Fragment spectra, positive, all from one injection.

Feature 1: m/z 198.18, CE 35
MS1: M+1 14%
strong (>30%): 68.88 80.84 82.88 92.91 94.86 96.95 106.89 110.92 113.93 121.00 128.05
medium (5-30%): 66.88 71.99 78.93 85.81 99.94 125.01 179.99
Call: Ion formula probably C12H24NO+. This spectrum alone may not be enough to confirm it. Observed at 3107 s.

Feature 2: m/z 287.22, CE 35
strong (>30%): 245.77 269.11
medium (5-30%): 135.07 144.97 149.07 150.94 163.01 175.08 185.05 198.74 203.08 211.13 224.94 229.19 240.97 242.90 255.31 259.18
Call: Ion formula probably C16H31O4+. This spectrum alone may not be enough to confirm it. Observed at 3114 s.

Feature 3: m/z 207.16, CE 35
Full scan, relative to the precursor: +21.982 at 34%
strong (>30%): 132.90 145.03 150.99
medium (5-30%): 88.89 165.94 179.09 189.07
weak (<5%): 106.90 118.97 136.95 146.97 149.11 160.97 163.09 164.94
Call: Ion formula probably C10H23O4+. This spectrum alone may not be enough to confirm it. Observed at 3132 s.

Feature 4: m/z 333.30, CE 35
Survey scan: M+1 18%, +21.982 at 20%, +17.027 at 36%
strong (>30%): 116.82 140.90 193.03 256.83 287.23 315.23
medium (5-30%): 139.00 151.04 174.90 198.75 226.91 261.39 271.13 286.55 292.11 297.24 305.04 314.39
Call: Ion formula probably C19H41O4+. This spectrum alone may not be enough to confirm it. Observed at 3143 s.

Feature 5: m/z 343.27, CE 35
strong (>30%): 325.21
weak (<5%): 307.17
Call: Ion formula probably C20H39O2S+. This spectrum alone may not be enough to confirm it. Observed at 3146 s.

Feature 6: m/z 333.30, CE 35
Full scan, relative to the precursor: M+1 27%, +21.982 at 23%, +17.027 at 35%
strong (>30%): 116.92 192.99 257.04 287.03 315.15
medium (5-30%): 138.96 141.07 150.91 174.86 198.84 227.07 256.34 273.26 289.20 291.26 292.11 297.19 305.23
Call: Ion formula probably C19H41O4+. This spectrum alone may not be enough to confirm it. Observed at 3168 s.

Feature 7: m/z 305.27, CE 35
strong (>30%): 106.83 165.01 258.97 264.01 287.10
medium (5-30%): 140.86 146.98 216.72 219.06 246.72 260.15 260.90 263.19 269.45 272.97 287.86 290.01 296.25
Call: Ion formula probably C17H37O4+. This spectrum alone may not be enough to confirm it. Observed at 3202 s.

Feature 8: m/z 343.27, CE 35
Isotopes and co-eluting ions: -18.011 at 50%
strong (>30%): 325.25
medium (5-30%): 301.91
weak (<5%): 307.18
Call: Ion formula probably C20H39O2S+. This spectrum alone may not be enough to confirm it. Observed at 3235 s.

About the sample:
Mass spectrometer: LTQ-FT (Thermo Fisher Scientific)
This injection: blank or medium control
Study: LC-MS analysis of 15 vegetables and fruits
